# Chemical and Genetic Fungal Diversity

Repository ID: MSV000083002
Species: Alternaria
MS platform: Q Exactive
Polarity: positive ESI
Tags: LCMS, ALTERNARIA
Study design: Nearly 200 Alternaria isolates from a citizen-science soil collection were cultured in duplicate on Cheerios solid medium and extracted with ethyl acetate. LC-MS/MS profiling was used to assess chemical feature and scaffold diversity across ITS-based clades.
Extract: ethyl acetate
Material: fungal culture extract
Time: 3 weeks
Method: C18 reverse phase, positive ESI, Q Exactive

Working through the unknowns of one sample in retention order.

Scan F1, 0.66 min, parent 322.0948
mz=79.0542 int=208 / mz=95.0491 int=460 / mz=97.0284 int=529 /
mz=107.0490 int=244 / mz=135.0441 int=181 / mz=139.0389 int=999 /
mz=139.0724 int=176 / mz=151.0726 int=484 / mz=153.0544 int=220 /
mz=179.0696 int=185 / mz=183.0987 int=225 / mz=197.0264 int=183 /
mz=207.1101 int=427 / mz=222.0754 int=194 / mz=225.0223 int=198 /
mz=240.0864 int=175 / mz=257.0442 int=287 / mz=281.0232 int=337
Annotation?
Tentative composition C12H20NO7S+.
Peaks: m/z 240.0864 C11H14NO5+ (loss of CH6O2S) | m/z 222.0754 C11H12NO4+ | m/z 197.0264 C9H9O3S+ | m/z 179.0696 C10H11O3+ | m/z 153.0544 C8H9O3+ | m/z 139.0389 C7H7O3+ | m/z 135.0441 C8H7O2+ | m/z 107.0490 C7H7O+ | m/z 97.0284 C5H5O2+ | m/z 95.0491 C6H7O+ | m/z 79.0542 C6H7+

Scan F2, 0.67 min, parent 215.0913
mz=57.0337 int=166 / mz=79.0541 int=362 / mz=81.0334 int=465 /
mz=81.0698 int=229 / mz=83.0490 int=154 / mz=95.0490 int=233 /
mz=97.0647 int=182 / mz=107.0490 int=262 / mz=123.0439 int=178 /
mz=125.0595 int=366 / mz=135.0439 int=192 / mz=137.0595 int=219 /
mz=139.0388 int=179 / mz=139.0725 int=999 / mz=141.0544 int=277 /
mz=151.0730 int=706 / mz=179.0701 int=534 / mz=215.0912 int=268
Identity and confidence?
Likely formula C10H14O5 ([M+H]+, ion C10H15O5+).
Possible structures for C10H14O5 [M+H]+ (probability): CC1OCC2=C(C(O)C(O)CC2=O)C1O, p=8% | Curvulalide, CC1OC(=O)C=CC(O)C=CC(O)C1O, p=4% | CC1OC(=O)C2C(O)C3OC3CC2C1O, p=3% | none of these, p=85%
Peaks: m/z 215.0912 C10H15O5+ (precursor) | m/z 179.0701 C10H11O3+ (loss of 2 H2O) | m/z 141.0544 C7H9O3+ (loss of C3H6O2) | m/z 139.0388 C7H7O3+ (loss of C3H8O2) | m/z 137.0595 C8H9O2+ (loss of C2H6O3) | m/z 135.0439 C8H7O2+ (loss of C2H8O3) | m/z 125.0595 C7H9O2+ (loss of C3H6O3) | m/z 123.0439 C7H7O2+ (loss of C3H8O3) | m/z 107.0490 C7H7O+ | m/z 97.0647 C6H9O+ | m/z 95.0490 C6H7O+ | m/z 83.0490 C5H7O+ | m/z 81.0698 C6H9+ | m/z 81.0334 C5H5O+ | m/z 79.0541 C6H7+ | m/z 57.0337 C3H5O+

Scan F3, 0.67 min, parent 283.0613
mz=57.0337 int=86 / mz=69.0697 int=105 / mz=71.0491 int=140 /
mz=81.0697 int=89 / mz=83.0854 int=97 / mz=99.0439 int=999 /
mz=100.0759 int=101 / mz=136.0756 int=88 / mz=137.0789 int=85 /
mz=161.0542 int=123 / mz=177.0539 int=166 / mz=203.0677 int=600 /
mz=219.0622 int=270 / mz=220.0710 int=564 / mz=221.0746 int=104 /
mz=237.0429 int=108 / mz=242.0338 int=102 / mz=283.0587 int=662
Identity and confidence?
By mass alone: 100.0759 C5H10NO+, 99.0439 C5H7O2+, 83.0854 C6H11+, 81.0697 C6H9+, 71.0491 C4H7O+, 69.0697 C5H9+, 57.0337 C3H5O+.

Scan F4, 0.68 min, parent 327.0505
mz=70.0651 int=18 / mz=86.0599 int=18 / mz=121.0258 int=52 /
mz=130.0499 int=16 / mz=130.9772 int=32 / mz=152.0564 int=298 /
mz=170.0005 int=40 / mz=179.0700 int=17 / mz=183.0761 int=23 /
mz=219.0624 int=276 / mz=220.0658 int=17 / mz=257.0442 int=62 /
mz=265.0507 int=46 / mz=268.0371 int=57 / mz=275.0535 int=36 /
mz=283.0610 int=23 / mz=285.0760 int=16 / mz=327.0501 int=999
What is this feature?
Likely formula C12H16O7S ([M+Na]+, ion C12H16NaO7S+).
Peaks: m/z 327.0501 C12H16NaO7S+ (precursor) | m/z 283.0610 C11H16NaO5S+ (loss of CO2) | m/z 268.0371 C10H13NaO5S+• | m/z 265.0507 C11H14NaO4S+ (loss of CH2O3) | m/z 257.0442 C9H14NaO5S+ (loss of C3H2O2) | m/z 219.0624 C10H12NaO4+ | m/z 179.0700 C10H11O3+ | m/z 130.9772 C2H4NaO3S+ | m/z 121.0258 C5H6NaO2+

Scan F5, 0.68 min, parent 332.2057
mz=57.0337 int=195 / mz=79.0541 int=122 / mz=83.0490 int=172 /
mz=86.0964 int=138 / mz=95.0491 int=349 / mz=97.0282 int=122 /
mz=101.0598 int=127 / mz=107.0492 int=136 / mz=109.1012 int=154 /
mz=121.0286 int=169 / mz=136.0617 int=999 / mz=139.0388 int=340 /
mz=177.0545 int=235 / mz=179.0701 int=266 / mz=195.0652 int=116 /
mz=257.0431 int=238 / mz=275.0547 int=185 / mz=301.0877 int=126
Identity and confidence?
Likely formula C16H26O6 ([M+NH4]+, ion C16H30NO6+). This scan alone may not settle the call.
Peaks: m/z 179.0701 C10H11O3+ | m/z 177.0545 C10H9O3+ | m/z 139.0388 C7H7O3+ | m/z 121.0286 C7H5O2+ | m/z 109.1012 C8H13+ | m/z 107.0492 C7H7O+ | m/z 101.0598 C5H9O2+ | m/z 97.0282 C5H5O2+ | m/z 95.0491 C6H7O+ | m/z 83.0490 C5H7O+ | m/z 79.0541 C6H7+ | m/z 57.0337 C3H5O+

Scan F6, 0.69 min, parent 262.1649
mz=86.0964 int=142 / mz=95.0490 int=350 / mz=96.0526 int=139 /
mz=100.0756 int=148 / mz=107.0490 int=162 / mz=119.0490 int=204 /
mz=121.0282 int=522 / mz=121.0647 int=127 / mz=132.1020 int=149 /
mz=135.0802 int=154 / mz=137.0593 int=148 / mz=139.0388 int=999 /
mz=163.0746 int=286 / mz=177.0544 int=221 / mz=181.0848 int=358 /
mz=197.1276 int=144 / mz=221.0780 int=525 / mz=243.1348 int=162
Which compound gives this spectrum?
Tentative composition C12H24NO5+. Another ion of the same compound would help confirm this.
Peaks: m/z 181.0848 C10H13O3+ (loss of C2H11NO2) | m/z 163.0746 C10H11O2+ (loss of C2H13NO3) | m/z 139.0388 C7H7O3+ | m/z 137.0593 C8H9O2+ | m/z 135.0802 C9H11O+ | m/z 132.1020 C6H14NO2+ | m/z 121.0647 C8H9O+ | m/z 121.0282 C7H5O2+ | m/z 119.0490 C8H7O+ | m/z 107.0490 C7H7O+ | m/z 100.0756 C5H10NO+ | m/z 95.0490 C6H7O+ | m/z 86.0964 C5H12N+

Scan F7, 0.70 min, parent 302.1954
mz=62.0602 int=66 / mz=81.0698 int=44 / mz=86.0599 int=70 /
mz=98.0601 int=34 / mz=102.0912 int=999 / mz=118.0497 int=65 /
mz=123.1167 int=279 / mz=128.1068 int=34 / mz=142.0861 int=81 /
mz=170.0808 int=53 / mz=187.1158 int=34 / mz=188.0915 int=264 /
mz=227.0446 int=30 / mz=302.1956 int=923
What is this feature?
[M+H]+ of C15H27NO5; best candidate, uncertain: CC1(C)CC(OC(=O)CCC(=O)O)CC(C)(C)N1CCO.
Possible structures for C15H27NO5 [M+H]+ (probability): CC1(C)CC(OC(=O)CCC(=O)O)CC(C)(C)N1CCO, p=60% | CC1(C)CC(O)CC(C)(C)N1CCOC(=O)CCC(=O)O, p=5% | CCON1C(C)(C)CC(OC(=O)CCC(=O)O)CC1(C)C, p=4% | CC(O)N1C(C)(C)CC(OC(=O)CCC(=O)O)CC1(C)C, p=3% | none of these, p=28%
Peaks: m/z 302.1956 C15H28NO5+ (precursor) | m/z 188.0915 C8H14NO4+ | m/z 170.0808 C8H12NO3+ | m/z 142.0861 C7H12NO2+ | m/z 123.1167 C9H15+ | m/z 118.0497 C4H8NO3+ | m/z 102.0912 C5H12NO+ | m/z 86.0599 C4H8NO+ | m/z 81.0698 C6H9+ | m/z 62.0602 C2H8NO+

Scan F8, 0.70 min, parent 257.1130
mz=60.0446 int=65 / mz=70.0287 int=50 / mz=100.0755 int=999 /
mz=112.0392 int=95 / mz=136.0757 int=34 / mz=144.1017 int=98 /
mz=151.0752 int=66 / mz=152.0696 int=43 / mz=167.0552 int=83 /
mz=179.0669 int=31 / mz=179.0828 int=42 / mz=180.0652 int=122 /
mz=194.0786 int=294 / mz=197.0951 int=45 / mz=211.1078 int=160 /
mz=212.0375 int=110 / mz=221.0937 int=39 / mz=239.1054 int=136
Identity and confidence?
Tentative composition C11H17N2O5+.
Peaks: m/z 211.1078 C10H15N2O3+ (loss of CH2O2) | m/z 180.0652 C9H10NO3+ (loss of C2H7NO2) | m/z 152.0696 C8H10NO2+ | m/z 151.0752 C9H11O2+ | m/z 144.1017 C7H14NO2+ | m/z 112.0392 C5H6NO2+ | m/z 100.0755 C5H10NO+ | m/z 70.0287 C3H4NO+ | m/z 60.0446 C2H6NO+

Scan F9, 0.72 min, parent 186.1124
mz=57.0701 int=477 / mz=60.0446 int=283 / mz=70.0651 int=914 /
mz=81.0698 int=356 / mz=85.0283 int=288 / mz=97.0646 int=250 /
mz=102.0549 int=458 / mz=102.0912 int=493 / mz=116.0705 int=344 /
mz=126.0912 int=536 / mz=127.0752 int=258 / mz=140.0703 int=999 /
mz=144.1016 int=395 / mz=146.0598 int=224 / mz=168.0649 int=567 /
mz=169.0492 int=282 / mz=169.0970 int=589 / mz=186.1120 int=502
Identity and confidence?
Likely formula C9H15NO3 ([M+H]+, ion C9H16NO3+).
Peaks: m/z 186.1120 C9H16NO3+ (precursor) | m/z 144.1016 C7H14NO2+ (loss of C2H2O) | m/z 140.0703 C7H10NO2+ (loss of C2H6O) | m/z 127.0752 C7H11O2+ (loss of C2H5NO) | m/z 126.0912 C7H12NO+ (loss of C2H4O2) | m/z 116.0705 C5H10NO2+ (loss of C4H6O) | m/z 102.0912 C5H12NO+ (loss of C4H4O2) | m/z 102.0549 C4H8NO2+ (loss of C5H8O) | m/z 97.0646 C6H9O+ (loss of C3H7NO2) | m/z 85.0283 C4H5O2+ | m/z 81.0698 C6H9+ | m/z 70.0651 C4H8N+ | m/z 60.0446 C2H6NO+ | m/z 57.0701 C4H9+

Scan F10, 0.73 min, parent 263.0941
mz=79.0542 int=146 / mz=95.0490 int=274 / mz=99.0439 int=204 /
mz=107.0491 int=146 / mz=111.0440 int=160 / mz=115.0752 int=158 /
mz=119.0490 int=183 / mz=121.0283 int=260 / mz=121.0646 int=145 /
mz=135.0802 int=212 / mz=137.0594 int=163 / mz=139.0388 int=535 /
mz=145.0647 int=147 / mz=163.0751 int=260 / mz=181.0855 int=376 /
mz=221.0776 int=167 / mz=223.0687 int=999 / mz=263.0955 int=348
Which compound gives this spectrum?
By mass alone: 135.0802 C9H11O+, 121.0646 C8H9O+, 115.0752 C6H11O2+, 111.0440 C6H7O2+, 107.0491 C7H7O+, 99.0439 C5H7O2+, 95.0490 C6H7O+, 79.0542 C6H7+.

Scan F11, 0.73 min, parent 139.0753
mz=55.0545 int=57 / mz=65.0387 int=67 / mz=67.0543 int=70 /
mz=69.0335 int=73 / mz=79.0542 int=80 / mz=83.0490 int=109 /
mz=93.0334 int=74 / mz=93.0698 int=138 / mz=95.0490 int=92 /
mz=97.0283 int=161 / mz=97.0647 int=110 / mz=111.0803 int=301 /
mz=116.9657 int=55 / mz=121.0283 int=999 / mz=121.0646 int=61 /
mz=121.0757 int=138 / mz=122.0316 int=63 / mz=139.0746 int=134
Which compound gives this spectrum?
Ion formula C8H11O2+; adduct and structure open.

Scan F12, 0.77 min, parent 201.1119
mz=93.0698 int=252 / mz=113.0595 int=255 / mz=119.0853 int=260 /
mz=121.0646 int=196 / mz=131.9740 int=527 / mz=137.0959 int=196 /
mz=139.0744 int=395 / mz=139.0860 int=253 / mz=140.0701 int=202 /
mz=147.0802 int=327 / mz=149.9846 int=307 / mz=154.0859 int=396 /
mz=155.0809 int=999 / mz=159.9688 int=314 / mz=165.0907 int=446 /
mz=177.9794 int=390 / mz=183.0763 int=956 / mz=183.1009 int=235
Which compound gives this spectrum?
Likely formula C10H16O4 ([M+H]+, ion C10H17O4+). Some main peaks are unassigned, so the spectrum may be mixed.

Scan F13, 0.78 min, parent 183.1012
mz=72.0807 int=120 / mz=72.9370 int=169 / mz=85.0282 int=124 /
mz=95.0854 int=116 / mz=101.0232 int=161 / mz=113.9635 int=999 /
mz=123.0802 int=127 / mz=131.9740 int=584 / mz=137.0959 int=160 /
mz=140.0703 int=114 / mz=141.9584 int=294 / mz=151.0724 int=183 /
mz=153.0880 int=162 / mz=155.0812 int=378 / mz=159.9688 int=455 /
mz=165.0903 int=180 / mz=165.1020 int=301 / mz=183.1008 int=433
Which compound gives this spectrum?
Ion formula C10H15O3+; adduct and structure open. Some main peaks are unassigned, so the spectrum may be mixed.

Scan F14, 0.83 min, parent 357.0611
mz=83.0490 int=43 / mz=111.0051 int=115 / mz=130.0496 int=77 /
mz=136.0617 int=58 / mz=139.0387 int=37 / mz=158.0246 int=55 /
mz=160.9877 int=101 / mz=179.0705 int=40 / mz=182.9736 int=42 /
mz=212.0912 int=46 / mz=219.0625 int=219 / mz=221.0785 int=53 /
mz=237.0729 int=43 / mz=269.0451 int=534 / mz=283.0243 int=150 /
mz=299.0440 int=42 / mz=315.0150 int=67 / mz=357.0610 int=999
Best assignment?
Mass differences fit C3H6 to 315.0150. By mass alone: 139.0387 C7H7O3+, 136.0617 C5H6N5+, 130.0496 C5H8NO3+, 83.0490 C5H7O+.

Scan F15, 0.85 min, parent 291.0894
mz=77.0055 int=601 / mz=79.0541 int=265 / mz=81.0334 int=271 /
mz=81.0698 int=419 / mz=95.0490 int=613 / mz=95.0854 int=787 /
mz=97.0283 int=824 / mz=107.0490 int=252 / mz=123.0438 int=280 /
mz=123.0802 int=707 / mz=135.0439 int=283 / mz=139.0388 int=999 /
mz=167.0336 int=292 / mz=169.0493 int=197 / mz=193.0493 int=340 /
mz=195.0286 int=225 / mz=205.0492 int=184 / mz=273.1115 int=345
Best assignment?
Likely formula C12H18O6S ([M+H]+, ion C12H19O6S+).
Peaks: m/z 205.0492 C11H9O4+ (loss of CH10O2S) | m/z 195.0286 C9H7O5+ (loss of C3H12OS) | m/z 193.0493 C10H9O4+ (loss of C2H10O2S) | m/z 169.0493 C8H9O4+ | m/z 167.0336 C8H7O4+ | m/z 139.0388 C7H7O3+ | m/z 135.0439 C8H7O2+ | m/z 123.0802 C8H11O+ | m/z 123.0438 C7H7O2+ | m/z 107.0490 C7H7O+ | m/z 97.0283 C5H5O2+ | m/z 95.0854 C7H11+ | m/z 95.0490 C6H7O+ | m/z 81.0698 C6H9+ | m/z 81.0334 C5H5O+ | m/z 79.0541 C6H7+ | m/z 77.0055 C2H5OS+
